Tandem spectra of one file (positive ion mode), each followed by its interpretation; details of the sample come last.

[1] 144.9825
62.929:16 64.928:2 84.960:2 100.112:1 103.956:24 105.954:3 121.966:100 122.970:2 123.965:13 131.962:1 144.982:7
Likely inorganic or metal-containing ion. Confidence 0.80. Eluted at 3.8 min.

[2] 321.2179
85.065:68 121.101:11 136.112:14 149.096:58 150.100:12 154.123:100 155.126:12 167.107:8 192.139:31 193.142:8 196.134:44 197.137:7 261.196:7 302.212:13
Ion formula probably C18H29N2O3+. A better scan would help confirm this. Confidence 0.77. Eluted at 3.9 min.
Fragment ions: 261.196 C16H25N2O+ (C2H4O2 lost) | 196.134 C11H18NO2+ | 192.139 C12H18NO+ | 167.107 C10H15O2+ | 154.123 C9H16NO+ | 149.096 C10H13O+ | 136.112 C9H14N+ | 121.101 C9H13+ | 85.065 C5H9O+

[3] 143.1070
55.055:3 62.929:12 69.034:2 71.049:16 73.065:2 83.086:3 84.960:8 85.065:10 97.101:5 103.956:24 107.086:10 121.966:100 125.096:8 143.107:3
Composition C8H15O2+; not identified further. Some main peaks are unassigned, so the spectrum may be mixed. Eluted at 3.9 min.

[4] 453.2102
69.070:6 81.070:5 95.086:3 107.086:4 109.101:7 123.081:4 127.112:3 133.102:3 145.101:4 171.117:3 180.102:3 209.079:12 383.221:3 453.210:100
Ion formula probably C21H34NaO9+. Confidence 0.81. Eluted at 3.9 min.
Fragment ions: 453.210 precursor | 209.079 C9H14NaO4+ | 171.117 C13H15+ | 145.101 C11H13+ | 133.102 C10H13+ | 127.112 C8H15O+ | 123.081 C8H11O+ | 109.101 C8H13+ | 107.086 C8H11+ | 95.086 C7H11+ | 81.070 C6H9+ | 69.070 C5H9+

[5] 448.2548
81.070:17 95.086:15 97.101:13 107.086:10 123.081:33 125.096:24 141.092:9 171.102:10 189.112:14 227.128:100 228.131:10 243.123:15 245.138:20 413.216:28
Ion formula probably C21H38NO9+. Eluted at 3.9 min.
Fragment ions: 413.216 C21H33O8+ (H2O + NH3 lost) | 245.138 C12H21O5+ | 243.123 C12H19O5+ | 227.128 C12H19O4+ | 189.112 C9H17O4+ | 171.102 C9H15O3+ | 141.092 C8H13O2+ | 125.096 C8H13O+ | 123.081 C8H11O+ | 107.086 C8H11+ | 97.101 C7H13+ | 95.086 C7H11+ | 81.070 C6H9+

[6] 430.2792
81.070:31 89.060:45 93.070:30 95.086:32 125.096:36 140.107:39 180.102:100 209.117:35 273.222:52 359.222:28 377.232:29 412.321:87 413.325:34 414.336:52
Ion formula probably C22H40NO7+. A better scan would help confirm this. Confidence 0.82. Eluted at 3.9 min.
Fragment ions: 377.232 C22H33O5+ (2 H2O + NH3 lost) | 359.222 C22H31O4+ (H9NO3 lost) | 273.222 C19H29O+ | 209.117 C12H17O3+ | 180.102 C10H14NO2+ | 125.096 C8H13O+ | 95.086 C7H11+ | 93.070 C7H9+ | 89.060 C4H9O2+ | 81.070 C6H9+

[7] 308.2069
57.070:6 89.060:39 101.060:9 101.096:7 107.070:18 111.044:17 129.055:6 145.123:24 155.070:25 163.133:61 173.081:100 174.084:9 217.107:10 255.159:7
Composition C14H30NO6+; not identified further. Confidence 1.00. Eluted at 3.9 min.
Fragment ions: 255.159 C14H23O4+ (2 H2O + NH3 lost) | 163.133 C8H19O3+ | 155.070 C8H11O3+ | 145.123 C8H17O2+ | 129.055 C6H9O3+ | 111.044 C6H7O2+ | 107.070 C4H11O3+ | 101.096 C6H13O+ | 101.060 C5H9O2+ | 89.060 C4H9O2+ | 57.070 C4H9+

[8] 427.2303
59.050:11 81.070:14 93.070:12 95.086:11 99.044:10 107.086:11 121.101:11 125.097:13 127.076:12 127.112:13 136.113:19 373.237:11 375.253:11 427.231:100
Ion formula probably C20H36NaO8+. A better scan would help confirm this. Confidence 0.73. Eluted at 3.9 min.
Fragment ions: 427.231 precursor | 127.112 C8H15O+ | 127.076 C7H11O2+ | 125.097 C8H13O+ | 121.101 C9H13+ | 107.086 C8H11+ | 99.044 C5H7O2+ | 95.086 C7H11+ | 93.070 C7H9+ | 81.070 C6H9+ | 59.050 C3H7O+

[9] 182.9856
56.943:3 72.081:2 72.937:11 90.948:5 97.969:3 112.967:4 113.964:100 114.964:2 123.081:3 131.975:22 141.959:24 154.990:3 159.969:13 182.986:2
Likely inorganic or metal-containing ion. Confidence 0.80. Eluted at 3.9 min.

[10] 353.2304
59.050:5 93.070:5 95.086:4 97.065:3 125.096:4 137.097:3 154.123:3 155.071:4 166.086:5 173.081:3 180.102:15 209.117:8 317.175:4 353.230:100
C18H34NaO5+; most likely C18H34O5 as [M+Na]+. No structure assigned. A better scan would help confirm this. Confidence 0.73. Eluted at 3.9 min.
Fragment ions: 353.230 precursor | 173.081 C8H13O4+ | 155.071 C8H11O3+ | 137.097 C9H13O+ | 125.096 C8H13O+ | 97.065 C6H9O+ | 95.086 C7H11+ | 93.070 C7H9+ | 59.050 C3H7O+

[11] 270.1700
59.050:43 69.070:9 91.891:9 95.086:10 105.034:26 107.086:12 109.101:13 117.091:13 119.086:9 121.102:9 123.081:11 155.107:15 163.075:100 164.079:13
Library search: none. Candidate ion formulas, none certain: C14H24NO4+, score 0.74. Under C14H24NO4+: main product ions: 155.107 C9H15O2+, 123.081 C8H11O+, 121.102 C9H13+, 119.086 C9H11+, 117.091 C6H13O2+, 109.101 C8H13+, 107.086 C8H11+, 105.034 C7H5O+, 95.086 C7H11+, 69.070 C5H9+, 59.050 C3H7O+. Eluted at 3.9 min.

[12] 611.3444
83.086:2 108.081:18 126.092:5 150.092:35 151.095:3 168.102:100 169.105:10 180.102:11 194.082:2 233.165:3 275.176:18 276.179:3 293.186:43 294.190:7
Ion formula probably C33H47N4O7+. Class: Tetrapyrroles and derivatives. Confidence 0.85. Eluted at 3.9 min.
Fragment ions: 293.186 C16H25N2O3+ | 275.176 C16H23N2O2+ | 180.102 C10H14NO2+ | 168.102 C9H14NO2+ | 150.092 C9H12NO+ | 126.092 C7H12NO+ | 108.081 C7H10N+

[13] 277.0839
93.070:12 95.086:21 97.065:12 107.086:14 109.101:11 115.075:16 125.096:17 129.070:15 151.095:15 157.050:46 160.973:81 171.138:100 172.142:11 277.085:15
Ion formula probably C13H18KO4+. This ion alone may not settle the call. Some main peaks are unassigned, so the spectrum may be mixed. Eluted at 3.9 min.

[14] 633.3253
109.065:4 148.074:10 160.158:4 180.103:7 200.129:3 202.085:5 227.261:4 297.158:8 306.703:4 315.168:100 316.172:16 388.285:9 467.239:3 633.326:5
C33H46N4NaO7+; most likely C33H46N4O7 as [M+Na]+. No structure assigned. This ion alone may not settle the call. Confidence 0.79. Eluted at 3.9 min.
Fragment ions: 633.326 precursor | 388.285 C24H38NO3+ | 315.168 C16H24N2NaO3+ | 297.158 C16H22N2NaO2+ | 202.085 C10H13NNaO2+ | 180.103 C10H14NO2+ | 148.074 C7H11NNaO+ | 109.065 C7H9O+

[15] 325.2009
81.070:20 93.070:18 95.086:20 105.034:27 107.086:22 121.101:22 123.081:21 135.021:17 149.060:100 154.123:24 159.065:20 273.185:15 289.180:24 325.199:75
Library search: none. No confident formula. Losses from the precursor: 2 H2O to 289.180. Low-mass fragments fit 159.065 C7H11O4+, 154.123 C9H16NO+, 123.081 C8H11O+, 121.101 C9H13+, 107.086 C8H11+, 95.086 C7H11+, 93.070 C7H9+, 81.070 C6H9+. Eluted at 4.0 min.

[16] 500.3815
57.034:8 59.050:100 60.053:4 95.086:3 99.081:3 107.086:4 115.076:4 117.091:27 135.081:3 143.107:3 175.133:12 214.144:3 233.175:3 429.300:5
Tentatively PPG (8), CC(O)COC(C)COC(C)COC(C)COC(C)COC(C)COC(C)COC(C)CO (C24H50O9, [M+NH4]+). Confidence 0.57. Eluted at 4.0 min.
Ranked candidates for C24H50O9 [M+NH4]+: 0.57 PPG (8), CC(O)COC(C)COC(C)COC(C)COC(C)COC(C)COC(C)COC(C)CO | 0.08 CC(O)COC(C)COC(C)COC(C)COCC(C)OCC(C)OCC(C)OCC(C)O | 0.35 none of these
Fragment ions: 175.133 C9H19O3+ | 117.091 C6H13O2+ | 115.076 C6H11O2+ | 59.050 C3H7O+ | 57.034 C3H5O+

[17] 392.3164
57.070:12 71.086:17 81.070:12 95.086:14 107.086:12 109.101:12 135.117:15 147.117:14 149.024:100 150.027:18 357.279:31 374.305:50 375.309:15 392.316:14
C24H42NO3+; most likely C24H41NO3 as [M+H]+. No structure assigned. Confidence 0.76. Eluted at 4.0 min.
Ranked candidates for C24H41NO3 [M+H]+: 0.11 CC(CCC(=O)O)C1CCC2C3C(O)CC4CC(N)CCC4(C)C3CCC12C | 0.08 CC(CCC(=O)O)C1CCC2C3CCC4CC(N)CCC4(C)C3CC(O)C12C | 0.81 none of these
Fragment ions: 392.316 precursor | 374.305 C24H40NO2+ (H2O lost) | 357.279 C24H37O2+ (H2O + NH3 lost) | 149.024 C8H5O3+ | 147.117 C11H15+ | 135.117 C10H15+ | 109.101 C8H13+ | 107.086 C8H11+ | 95.086 C7H11+ | 81.070 C6H9+ | 71.086 C5H11+ | 57.070 C4H9+

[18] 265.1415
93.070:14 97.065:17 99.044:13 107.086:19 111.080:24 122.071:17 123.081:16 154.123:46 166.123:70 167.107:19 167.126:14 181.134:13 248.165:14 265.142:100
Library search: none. No confident formula. Low-mass fragments fit 154.123 C9H16NO+, 123.081 C8H11O+, 122.071 C6H8N3+, 111.080 C7H11O+, 107.086 C8H11+, 99.044 C5H7O2+, 97.065 C6H9O+, 93.070 C7H9+. Eluted at 4.0 min.

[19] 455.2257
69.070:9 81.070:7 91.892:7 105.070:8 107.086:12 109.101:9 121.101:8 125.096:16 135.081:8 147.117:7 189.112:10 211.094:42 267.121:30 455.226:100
Ion formula probably C21H36NaO9+. Eluted at 4.0 min.
Fragment ions: 455.226 precursor | 267.121 C12H20NaO5+ | 211.094 C9H16NaO4+ | 189.112 C9H17O4+ | 147.117 C11H15+ | 135.081 C9H11O+ | 125.096 C8H13O+ | 121.101 C9H13+ | 109.101 C8H13+ | 107.086 C8H11+ | 105.070 C8H9+ | 81.070 C6H9+ | 69.070 C5H9+

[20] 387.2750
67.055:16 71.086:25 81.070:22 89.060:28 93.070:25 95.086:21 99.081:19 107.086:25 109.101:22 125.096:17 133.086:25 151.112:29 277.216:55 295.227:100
C21H39O6+; most likely C21H38O6 as [M+H]+. No structure assigned. A better scan would help confirm this. Confidence 0.86. Eluted at 4.0 min.
Fragment ions: 295.227 C18H31O3+ (C3H8O3 lost) | 277.216 C18H29O2+ | 151.112 C10H15O+ | 125.096 C8H13O+ | 109.101 C8H13+ | 107.086 C8H11+ | 99.081 C6H11O+ | 95.086 C7H11+ | 93.070 C7H9+ | 81.070 C6H9+ | 71.086 C5H11+ | 67.055 C5H7+

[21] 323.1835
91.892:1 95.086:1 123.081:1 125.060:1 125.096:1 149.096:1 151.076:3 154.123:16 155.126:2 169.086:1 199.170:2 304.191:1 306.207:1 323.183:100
Composition C16H28NaO5+; not identified further. This ion alone may not settle the call. Eluted at 4.0 min.

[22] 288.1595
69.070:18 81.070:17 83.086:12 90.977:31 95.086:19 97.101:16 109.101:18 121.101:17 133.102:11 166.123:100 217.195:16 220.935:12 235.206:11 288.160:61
C17H22NO3+; most likely C17H21NO3 as [M+H]+. No structure assigned. A better scan would help confirm this. Confidence 0.89. Eluted at 4.1 min.
Ranked candidates for C17H21NO3 [M+H]+: 0.20 Feruperin, COc1cc(C=CC=CC(=O)N2CCCCC2)ccc1O | 0.80 none of these
Fragment ions: 288.160 precursor | 166.123 C10H16NO+ | 133.102 C10H13+ | 121.101 C9H13+ | 109.101 C8H13+ | 97.101 C7H13+ | 95.086 C7H11+ | 83.086 C6H11+ | 81.070 C6H9+ | 69.070 C5H9+

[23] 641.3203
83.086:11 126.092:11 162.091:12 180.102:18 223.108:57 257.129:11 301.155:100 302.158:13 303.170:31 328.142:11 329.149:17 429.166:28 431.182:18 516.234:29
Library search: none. No confident formula. Low-mass fragments fit 126.092 C7H12NO+, 83.086 C6H11+. Eluted at 4.1 min.

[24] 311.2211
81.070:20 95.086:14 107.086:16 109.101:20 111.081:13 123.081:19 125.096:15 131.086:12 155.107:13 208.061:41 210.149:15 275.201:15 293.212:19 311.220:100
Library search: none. No confident formula. Losses from the precursor: H2O to 293.212, 2 H2O to 275.201. Low-mass fragments fit 155.107 C9H15O2+, 125.096 C8H13O+, 123.081 C8H11O+, 111.081 C7H11O+, 109.101 C8H13+, 107.086 C8H11+, 95.086 C7H11+, 81.070 C6H9+. Eluted at 4.1 min.

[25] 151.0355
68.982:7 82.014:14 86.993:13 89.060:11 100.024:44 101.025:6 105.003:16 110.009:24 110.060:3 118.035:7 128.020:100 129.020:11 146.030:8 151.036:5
Reads as magnesium adduct ion (MgC5H7N2O2+). Confidence 0.79. Eluted at 4.1 min.

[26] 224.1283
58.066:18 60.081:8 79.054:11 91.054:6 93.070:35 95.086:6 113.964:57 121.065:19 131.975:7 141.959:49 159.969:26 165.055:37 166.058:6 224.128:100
Composition C12H18NO3+; not identified further. Confidence 0.98. Eluted at 4.1 min.
Fragment ions: 224.128 precursor | 165.055 C9H9O3+ (C3H9N lost) | 121.065 C8H9O+ | 95.086 C7H11+ | 93.070 C7H9+ | 91.054 C7H7+ | 79.054 C6H7+ | 60.081 C3H10N+ | 58.066 C3H8N+

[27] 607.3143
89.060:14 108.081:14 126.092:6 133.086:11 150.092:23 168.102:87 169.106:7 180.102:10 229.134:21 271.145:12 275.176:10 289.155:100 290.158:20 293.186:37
Ion formula probably C33H43N4O7+. Confidence 0.78. Eluted at 4.1 min.
Fragment ions: 293.186 C16H25N2O3+ | 289.155 C16H21N2O3+ | 275.176 C16H23N2O2+ | 271.145 C16H19N2O2+ | 229.134 C14H17N2O+ | 180.102 C10H14NO2+ | 168.102 C9H14NO2+ | 150.092 C9H12NO+ | 126.092 C7H12NO+ | 108.081 C7H10N+

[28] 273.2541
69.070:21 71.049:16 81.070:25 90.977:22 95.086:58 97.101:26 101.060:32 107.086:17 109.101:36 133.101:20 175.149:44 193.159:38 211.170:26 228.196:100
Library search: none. Candidate ion formulas, none certain: C15H33N2O2+, score 0.16. Losses from the precursor: C2H7N to 228.196. Low-mass fragments fit 109.101 C8H13+, 101.060 C5H9O2+, 97.101 C7H13+, 95.086 C7H11+, 81.070 C6H9+, 71.049 C4H7O+, 69.070 C5H9+. Eluted at 4.2 min.

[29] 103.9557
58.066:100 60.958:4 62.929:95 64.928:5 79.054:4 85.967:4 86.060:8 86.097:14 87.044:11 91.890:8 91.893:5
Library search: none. No confident formula. Eluted at 4.2 min.

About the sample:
Organism or sample type: Homo sapiens
Acquired on: Q Exactive
Study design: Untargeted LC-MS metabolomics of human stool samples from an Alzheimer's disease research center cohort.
Sample metadata: material: stool
Data set: U19 Stanford ADRC Samples
